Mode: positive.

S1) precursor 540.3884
strong (>30%): 203.178 [C15H23+] 329.245 471.343 472.351 523.358 [C30H51O7+ (NH3 lost)]
medium (5-30%): 95.084 [C7H11+] 107.084 [C8H11+] 109.101 [C8H13+] 111.078 [C7H11O+] 119.084 [C9H11+] 121.100 125.059 [C7H9O2+] 125.095 [C8H13O+] 133.100 135.116 [C10H15+] 139.073 [C8H11O2+] 139.110 [C9H15O+] 147.116 [C11H15+] 159.115 [C12H15+] 161.130 187.147 [C14H19+] 189.162 [C14H21+] 191.178 [C14H23+] 201.163 [C15H21+] 207.172 [C14H23O+] 245.153 [C16H21O2+] 315.232 402.315 435.324 453.336 473.354 487.338 [C30H47O5+ (2 H2O + NH3 lost)] 489.350 505.350 [C30H49O6+ (H2O + NH3 lost)] 506.358 540.382 [C30H54NO7+ (precursor)]
Annotation: Ion C30H54NO7+, likely [M+NH4]+ of C30H50O7; structure open. It comes off at 263 s.

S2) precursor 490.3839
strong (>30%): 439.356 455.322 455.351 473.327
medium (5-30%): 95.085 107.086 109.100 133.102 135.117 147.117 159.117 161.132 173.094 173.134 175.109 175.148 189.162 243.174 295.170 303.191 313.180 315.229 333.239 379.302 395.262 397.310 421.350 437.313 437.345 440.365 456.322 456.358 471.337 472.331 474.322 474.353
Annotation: Ion formula probably C30H52NO4+. A better scan would help confirm this. It comes off at 261 s.

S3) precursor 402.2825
strong (>30%): 259.204 [C18H27O+] 269.176 [C15H25O4+] 275.200 [C18H27O2+] 351.253
medium (5-30%): 79.053 [C6H7+] 81.069 [C6H9+] 91.056 93.071 [C7H9+] 95.086 [C7H11+] 99.080 [C6H11O+] 105.071 [C8H9+] 107.085 [C8H11+] 111.079 [C7H11O+] 119.085 [C9H11+] 121.101 131.085 [C10H11+] 133.100 135.116 [C10H15+] 145.100 [C11H13+] 147.115 [C11H15+] 149.128 159.115 [C12H15+] 161.129 173.133 [C13H17+] 177.124 185.132 [C14H17+] 195.144 229.142 [C12H21O4+] 241.196 [C18H25+] 247.205 257.192 [C18H25O+] 309.216 349.230 352.252 367.245 [C21H35O5+ (H2O + NH3 lost)]
weak (<5%): 171.120
Annotation: Ion C21H40NO6+, likely [M+NH4]+ of C21H36O6; structure open. It comes off at 268 s.

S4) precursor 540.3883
strong (>30%): 203.179 [C15H23+] 329.248 471.347 472.354 523.361 [C30H51O7+ (NH3 lost)]
medium (5-30%): 95.085 [C7H11+] 107.086 [C8H11+] 109.100 [C8H13+] 111.081 [C7H11O+] 119.085 [C9H11+] 121.101 125.097 [C8H13O+] 133.101 135.116 [C10H15+] 139.075 [C8H11O2+] 147.116 [C11H15+] 159.116 [C12H15+] 161.133 187.146 [C14H19+] 189.164 [C14H21+] 191.106 [C12H15O2+] 191.179 [C14H23+] 201.163 [C15H21+] 207.174 [C14H23O+] 245.150 [C16H21O2+] 315.230 399.292 402.313 435.328 [C23H47O7+] 453.335 473.359 487.338 [C30H47O5+ (2 H2O + NH3 lost)] 488.341 [C29H46NO5+ (CH8O2 lost)] 489.353 505.352 [C30H49O6+ (H2O + NH3 lost)] 540.389 [C30H54NO7+ (precursor)]
Annotation: Ion C30H54NO7+, likely [M+NH4]+ of C30H50O7; structure open. It comes off at 262 s.

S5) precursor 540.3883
strong (>30%): 203.177 329.247 471.343 472.352 487.339 [C30H47O5+ (2 H2O + NH3 lost)] 489.355 505.347 [C30H49O6+ (H2O + NH3 lost)] 523.361 [C30H51O7+ (NH3 lost)]
medium (5-30%): 95.084 [C7H11+] 107.084 [C8H11+] 109.064 [C7H9O+] 109.100 [C8H13+] 111.080 [C7H11O+] 119.084 [C9H11+] 121.101 125.095 [C8H13O+] 133.101 135.115 [C10H15+] 139.074 [C8H11O2+] 147.115 151.110 [C10H15O+] 159.115 [C12H15+] 173.132 [C13H17+] 187.146 [C14H19+] 189.162 [C14H21+] 191.178 [C14H23+] 201.161 [C15H21+] 245.154 [C16H21O2+] 315.232 402.309 435.323 453.333 473.352 488.345 506.358 540.387 [C30H54NO7+ (precursor)]
Annotation: Ion C30H54NO7+, likely [M+NH4]+ of C30H50O7; structure open. It comes off at 264 s.

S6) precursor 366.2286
strong (>30%): 123.119 125.057 133.102 161.134 171.062 177.127 [C12H17O+] 207.138 [C13H19O2+] 231.174 [C16H23O+] 249.183 [C16H25O2+] 331.188 [C20H27O4+ (H2O + NH3 lost)] 331.231 349.197 [C20H29O5+ (NH3 lost)] 349.228 366.226 [C20H32NO5+ (precursor)]
medium (5-30%): 95.086 [C7H11+] 105.068 [C8H9+] 109.101 [C8H13+] 121.063 [C8H9O+] 121.098 127.042 127.078 135.120 145.100 [C11H13+] 149.132 163.111 [C11H15O+] 179.141 [C12H19O+] 189.128 [C13H17O+] 193.123 [C12H17O2+] 253.198 257.213 271.207 [C19H27O+ (CH5NO4 lost)] 275.205 303.192 [C19H27O3+ (CH5NO2 lost)] 303.233 317.219 348.247
Annotation: Ion formula probably C20H32NO5+. It comes off at 273 s.

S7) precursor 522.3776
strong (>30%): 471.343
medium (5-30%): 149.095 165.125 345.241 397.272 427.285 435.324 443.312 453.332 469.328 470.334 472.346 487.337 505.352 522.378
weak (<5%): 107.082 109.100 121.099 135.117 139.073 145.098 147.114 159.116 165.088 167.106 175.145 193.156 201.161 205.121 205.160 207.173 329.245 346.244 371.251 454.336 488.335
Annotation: Ion C30H52NO6+, likely [M+NH4]+ of C30H48O6; structure open. It comes off at 263 s.

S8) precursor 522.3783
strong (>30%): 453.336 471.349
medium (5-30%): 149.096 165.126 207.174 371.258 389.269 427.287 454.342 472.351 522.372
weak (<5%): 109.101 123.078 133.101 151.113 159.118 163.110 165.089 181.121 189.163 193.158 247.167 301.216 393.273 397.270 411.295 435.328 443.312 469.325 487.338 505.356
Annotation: Ion C30H52NO6+, likely [M+NH4]+ of C30H48O6; structure open. It comes off at 273 s.

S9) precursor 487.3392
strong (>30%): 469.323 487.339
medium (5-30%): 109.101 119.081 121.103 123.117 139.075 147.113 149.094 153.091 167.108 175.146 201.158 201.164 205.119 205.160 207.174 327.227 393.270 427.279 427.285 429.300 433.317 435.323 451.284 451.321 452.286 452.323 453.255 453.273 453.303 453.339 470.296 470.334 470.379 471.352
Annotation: Ion formula probably C30H47O5+. It comes off at 268 s.

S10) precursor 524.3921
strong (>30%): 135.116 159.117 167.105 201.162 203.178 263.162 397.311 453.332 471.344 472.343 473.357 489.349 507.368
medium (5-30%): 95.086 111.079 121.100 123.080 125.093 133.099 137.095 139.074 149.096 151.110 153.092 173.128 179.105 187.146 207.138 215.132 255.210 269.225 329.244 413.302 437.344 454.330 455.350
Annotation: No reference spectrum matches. Formula candidates: C30H54NO6+ 0.76; C28H55NNaO6+ 0.10. Top candidate: [M+NH4]+ of C30H50O6. If C30H54NO6+: fragments: 507.368 C30H51O6+, 472.343 C29H46NO4+, 471.344 C30H47O4+, 454.330 C29H44NO3+, 453.332 C30H45O3+, 413.302 C27H41O3+, 397.311 C27H41O2+, 269.225 C20H29+, 263.162 C16H23O3+, 255.210 C19H27+, 207.138 C13H19O2+, 203.178 C15H23+, 201.162 C15H21+, 187.146 C14H19+, 179.105 C11H15O2+, 167.105 C10H15O2+, 159.117 C12H15+, 153.092 C9H13O2+, 151.110 C10H15O+, 149.096 C10H13O+, 139.074 C8H11O2+, 137.095 C9H13O+, 135.116 C10H15+, 123.080 C8H11O+, 111.079 C7H11O+, 95.086 C7H11+. Losses from the precursor: NH3 to 507.368. It comes off at 260 s.

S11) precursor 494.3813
strong (>30%): 459.346 [C29H47O4+ (H2O + NH3 lost)] 477.359 [C29H49O5+ (NH3 lost)]
medium (5-30%): 109.101 [C8H13+] 135.116 [C10H15+] 147.114 149.131 151.112 [C10H15O+] 161.132 175.147 [C13H19+] 193.124 [C12H17O2+] 365.281 [C26H37O+] 383.295 [C26H39O2+] 401.309 407.329 425.340 441.318 441.325 442.342 443.344 460.351 478.366
weak (<5%): 95.086 121.102 123.113 133.099 159.113 163.145 177.056 179.109 183.113 191.138 195.098 301.210 426.344 458.334 476.359
Annotation: Ion formula probably C29H52NO5+. This ion alone may not settle the call. It comes off at 272 s.

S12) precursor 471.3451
strong (>30%): 453.333 [C30H45O3+ (H2O lost)] 471.345 [C30H47O4+ (precursor)]
medium (5-30%): 95.085 [C7H11+] 109.100 [C8H13+] 165.125 [C11H17O+] 181.121 [C11H17O2+] 207.174 [C14H23O+] 247.166 [C16H23O2+] 371.246 389.271 [C24H37O4+ (C6H10 lost)] 395.294 [C27H39O2+ (C3H8O2 lost)] 413.300 [C27H41O3+ (C3H6O lost)] 435.292 435.323 [C30H43O2+ (2 H2O lost)] 454.335
weak (<5%): 119.088 121.099 123.081 [C8H11O+] 149.094 159.112 163.111 [C11H15O+] 165.091 [C10H13O2+] 187.147 [C14H19+] 189.124 191.141 [C13H19O+] 193.161 249.144 303.231 [C20H31O2+] 399.285 [C26H39O3+ (C4H8O lost)] 410.331 413.263 [C26H37O4+ (C4H10 lost)] 417.309 423.324 [C29H43O2+ (CH4O2 lost)] 437.301 [C29H41O3+ (CH6O lost)] 437.344 455.297
Annotation: Ion formula probably C30H47O4+. It comes off at 269 s.

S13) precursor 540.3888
strong (>30%): 135.117 [C10H15+] 191.105 [C12H15O2+] 191.180 [C14H23+] 201.163 [C15H21+] 203.180 [C15H23+] 329.248 355.263 363.269 381.279 399.288 471.349 472.352
medium (5-30%): 107.085 [C8H11+] 109.065 [C7H9O+] 109.100 [C8H13+] 121.101 125.095 [C8H13O+] 133.101 135.080 [C9H11O+] 145.100 [C11H13+] 147.116 [C11H15+] 159.117 [C12H15+] 165.090 [C10H13O2+] 167.107 [C10H15O2+] 179.107 [C11H15O2+] 187.149 [C14H19+] 189.165 [C14H21+] 207.174 [C14H23O+] 255.210 [C19H27+] 273.220 [C19H29O+] 373.273 435.324 453.339 489.356 523.366 [C30H51O7+ (NH3 lost)] 540.387 [C30H54NO7+ (precursor)]
Annotation: Ion C30H54NO7+, likely [M+NH4]+ of C30H50O7; structure open. A better scan would help confirm this. It comes off at 257 s.

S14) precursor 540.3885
strong (>30%): 203.179 [C15H23+] 329.247 471.347 472.353 523.362 [C30H51O7+ (NH3 lost)]
medium (5-30%): 95.084 [C7H11+] 107.085 [C8H11+] 109.100 [C8H13+] 111.080 [C7H11O+] 119.084 [C9H11+] 121.100 125.095 [C8H13O+] 135.116 [C10H15+] 139.074 [C8H11O2+] 145.102 [C11H13+] 147.117 [C11H15+] 159.115 [C12H15+] 161.134 187.148 [C14H19+] 189.162 [C14H21+] 191.107 [C12H15O2+] 191.179 [C14H23+] 201.162 [C15H21+] 207.174 [C14H23O+] 245.152 [C16H21O2+] 315.227 363.267 399.287 402.311 435.322 453.337 473.360 487.339 [C30H47O5+ (2 H2O + NH3 lost)] 489.356 505.349 [C30H49O6+ (H2O + NH3 lost)] 540.385 [C30H54NO7+ (precursor)]
Annotation: Ion C30H54NO7+, likely [M+NH4]+ of C30H50O7; structure open. It comes off at 261 s.

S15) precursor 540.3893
strong (>30%): 109.100 [C8H13+] 135.117 [C10H15+] 191.106 [C12H15O2+] 191.178 [C14H23+] 201.163 [C15H21+] 203.180 [C15H23+] 329.247 355.264 363.271 [C19H39O6+] 381.280 [C19H41O7+] 399.290 471.345 472.356 489.358 523.365 [C30H51O7+ (NH3 lost)]
medium (5-30%): 107.085 [C8H11+] 109.065 [C7H9O+] 111.081 [C7H11O+] 121.101 125.096 [C8H13O+] 133.101 135.080 [C9H11O+] 139.076 [C8H11O2+] 145.101 [C11H13+] 159.117 [C12H15+] 165.092 [C10H13O2+] 187.148 [C14H19+] 189.163 [C14H21+] 207.174 [C14H23O+] 273.219 [C19H29O+] 373.274 435.326 [C23H47O7+] 453.335 487.343 [C30H47O5+ (2 H2O + NH3 lost)] 505.349 [C30H49O6+ (H2O + NH3 lost)] 540.387 [C30H54NO7+ (precursor)]
Annotation: Ion C30H54NO7+, likely [M+NH4]+ of C30H50O7; structure open. A better scan would help confirm this. It comes off at 258 s.

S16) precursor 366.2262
strong (>30%): 105.070 [C8H9+] 125.058 [C7H9O2+] 135.117 [C10H15+] 161.133 171.064 [C8H11O4+] 175.148 [C13H19+] 179.143 [C12H19O+] 201.128 [C14H17O+] 245.157 301.189 331.191 [C20H27O4+ (H2O + NH3 lost)] 349.200 [C20H29O5+ (NH3 lost)]
medium (5-30%): 95.087 97.067 107.084 [C8H11+] 109.066 [C7H9O+] 119.085 [C9H11+] 121.101 133.101 143.069 [C7H11O3+] 145.097 147.113 151.073 153.057 173.132 [C13H17+] 189.129 [C13H17O+] 207.140 [C13H19O2+] 249.181 257.191 [C18H25O+] 285.187 [C19H25O2+ (CH7NO3 lost)] 312.241 313.184 330.168 330.251 349.236 366.229 [C20H32NO5+ (precursor)]
Annotation: Composition C20H32NO5+; not identified further. A better scan would help confirm this. It comes off at 257 s.

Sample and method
Sample origin: Euphorbia milii
MS platform: Maxis II q-TOF
Preparation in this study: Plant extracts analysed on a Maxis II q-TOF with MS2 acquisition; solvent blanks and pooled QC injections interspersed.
Title: Various plant parts
Tags: Euphorbia, LC-MS
